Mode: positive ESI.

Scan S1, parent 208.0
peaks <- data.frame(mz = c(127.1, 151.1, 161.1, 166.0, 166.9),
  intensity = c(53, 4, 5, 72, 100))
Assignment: Reads as inorganic or metal-containing ion. This scan alone may not settle the call. Retention time: 1449 s.

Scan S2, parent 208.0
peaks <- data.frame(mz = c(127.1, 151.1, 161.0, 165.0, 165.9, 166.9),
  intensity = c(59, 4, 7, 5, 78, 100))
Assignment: Reads as inorganic or metal-containing ion. This scan alone may not settle the call. Retention time: 1448 s.

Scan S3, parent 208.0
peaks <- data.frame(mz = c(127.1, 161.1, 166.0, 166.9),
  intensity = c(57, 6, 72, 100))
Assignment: Reads as inorganic or metal-containing ion. This scan alone may not settle the call. Retention time: 1447 s.

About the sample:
Organism or sample type: Thalassiosira pseudonana
Acquired on: Thermo Scientific LTQ FT Ultra
Preparation in this study: Extracts reconstituted in 90:10 water:acetonitrile; reverse-phase Synergi Fusion-RP column; LTQ FT Ultra, ESI positive, m/z 100-1000.
Method: reverse phase LC, LTQ FT Ultra, ESI positive
Extract: 90:10 water:acetonitrile
Data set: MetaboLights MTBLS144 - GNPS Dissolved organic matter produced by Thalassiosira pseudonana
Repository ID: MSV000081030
